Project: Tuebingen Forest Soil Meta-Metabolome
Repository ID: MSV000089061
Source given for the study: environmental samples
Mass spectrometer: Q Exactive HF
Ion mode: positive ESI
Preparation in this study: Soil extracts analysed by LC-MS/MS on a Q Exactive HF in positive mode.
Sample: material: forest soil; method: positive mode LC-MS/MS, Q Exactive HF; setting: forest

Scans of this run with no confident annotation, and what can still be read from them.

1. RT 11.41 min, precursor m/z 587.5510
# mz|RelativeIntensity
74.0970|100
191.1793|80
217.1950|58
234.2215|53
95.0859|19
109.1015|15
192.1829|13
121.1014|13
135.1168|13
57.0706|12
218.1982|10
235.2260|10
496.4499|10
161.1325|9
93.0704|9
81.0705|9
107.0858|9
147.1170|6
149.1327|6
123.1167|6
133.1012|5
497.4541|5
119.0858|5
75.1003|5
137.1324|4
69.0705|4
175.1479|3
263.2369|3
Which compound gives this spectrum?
Small ions: 161.1325 C12H17+, 149.1327 C11H17+, 147.1170 C11H15+, 123.1167 C9H15+, 119.0858 C9H11+, 109.1015 C8H13+, 107.0858 C8H11+, 95.0859 C7H11+, 93.0704 C7H9+, 74.0970 C4H12N+.

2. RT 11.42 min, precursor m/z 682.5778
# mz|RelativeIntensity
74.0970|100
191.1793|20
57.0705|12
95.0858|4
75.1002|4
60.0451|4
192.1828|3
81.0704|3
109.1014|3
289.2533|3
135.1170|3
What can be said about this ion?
Small ions: 74.0970 C4H12N+. Formula candidates: C44H76NO4+, score 0.36.

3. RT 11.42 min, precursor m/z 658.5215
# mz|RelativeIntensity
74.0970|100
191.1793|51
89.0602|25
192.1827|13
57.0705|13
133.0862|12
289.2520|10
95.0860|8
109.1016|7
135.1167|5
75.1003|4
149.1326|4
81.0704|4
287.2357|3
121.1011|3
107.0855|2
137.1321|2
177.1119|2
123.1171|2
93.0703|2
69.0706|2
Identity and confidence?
Small ions: 109.1016 C8H13+, 95.0860 C7H11+, 89.0602 C4H9O2+.

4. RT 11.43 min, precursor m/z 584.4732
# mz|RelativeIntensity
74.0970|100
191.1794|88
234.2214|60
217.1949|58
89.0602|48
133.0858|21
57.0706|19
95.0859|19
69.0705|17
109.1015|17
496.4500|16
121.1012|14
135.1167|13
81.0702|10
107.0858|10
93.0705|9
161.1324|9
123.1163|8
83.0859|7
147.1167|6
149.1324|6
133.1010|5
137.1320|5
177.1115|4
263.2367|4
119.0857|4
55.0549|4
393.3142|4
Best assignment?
The ion is C30H66NO9+. Class: Organooxygen compounds. A better scan would help confirm this. (p = 0.93).
Peaks:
  m/z 57.0706 C4H9+
  m/z 69.0705 C5H9+
  m/z 81.0702 C6H9+
  m/z 83.0859 C6H11+
  m/z 89.0602 C4H9O2+
  m/z 93.0705 C7H9+
  m/z 95.0859 C7H11+
  m/z 107.0858 C8H11+
  m/z 109.1015 C8H13+
  m/z 123.1163 C9H15+
  m/z 137.1320 C10H17+
  m/z 147.1167 C11H15+
  m/z 149.1324 C11H17+
  m/z 161.1324 C12H17+
  m/z 177.1115 C8H17O4+
  m/z 191.1794 C14H23+
  m/z 217.1949 C16H25+
  m/z 234.2214 C16H28N+
  m/z 263.2367 C18H31O+

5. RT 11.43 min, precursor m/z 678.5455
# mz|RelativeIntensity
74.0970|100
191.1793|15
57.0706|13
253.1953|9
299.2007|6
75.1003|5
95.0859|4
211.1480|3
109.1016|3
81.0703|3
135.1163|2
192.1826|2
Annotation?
Formula candidates: C44H72NO4+, score 0.81. Assuming C44H72NO4+: fragments: 299.2007 C20H27O2+, 253.1953 C19H25+, 191.1793 C14H23+, 95.0859 C7H11+, 74.0970 C4H12N+, 57.0706 C4H9+.

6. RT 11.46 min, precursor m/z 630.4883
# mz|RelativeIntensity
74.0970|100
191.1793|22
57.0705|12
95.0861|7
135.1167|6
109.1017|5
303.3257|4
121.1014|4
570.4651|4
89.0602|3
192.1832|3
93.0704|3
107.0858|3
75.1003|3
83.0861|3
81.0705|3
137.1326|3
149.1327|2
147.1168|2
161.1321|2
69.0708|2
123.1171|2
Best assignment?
Formula candidates: C42H64NO3+, score 0.73. Assuming C42H64NO3+: peaks explained: 191.1793 C14H23+, 109.1017 C8H13+, 95.0861 C7H11+, 74.0970 C4H12N+, 57.0705 C4H9+.

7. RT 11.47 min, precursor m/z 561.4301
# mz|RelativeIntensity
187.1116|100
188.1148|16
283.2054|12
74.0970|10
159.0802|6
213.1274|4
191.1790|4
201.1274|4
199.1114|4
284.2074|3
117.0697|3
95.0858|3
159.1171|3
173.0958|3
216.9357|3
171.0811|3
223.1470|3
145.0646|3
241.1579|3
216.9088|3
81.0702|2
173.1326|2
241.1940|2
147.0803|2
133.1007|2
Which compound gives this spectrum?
Small ions: 159.0802 C11H11O+, 74.0970 C4H12N+.

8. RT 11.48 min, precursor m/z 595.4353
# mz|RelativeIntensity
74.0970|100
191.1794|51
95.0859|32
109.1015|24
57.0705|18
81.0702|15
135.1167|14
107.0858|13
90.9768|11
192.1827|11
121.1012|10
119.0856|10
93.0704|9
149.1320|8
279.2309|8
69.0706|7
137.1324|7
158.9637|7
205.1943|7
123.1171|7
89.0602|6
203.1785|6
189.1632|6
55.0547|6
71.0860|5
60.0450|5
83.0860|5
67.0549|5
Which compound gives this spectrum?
Small ions: 137.1324 C10H17+, 123.1171 C9H15+, 119.0856 C9H11+, 109.1015 C8H13+, 107.0858 C8H11+, 95.0859 C7H11+, 93.0704 C7H9+, 89.0602 C4H9O2+, 83.0860 C6H11+, 81.0702 C6H9+, 74.0970 C4H12N+, 71.0860 C5H11+, 55.0547 C4H7+.
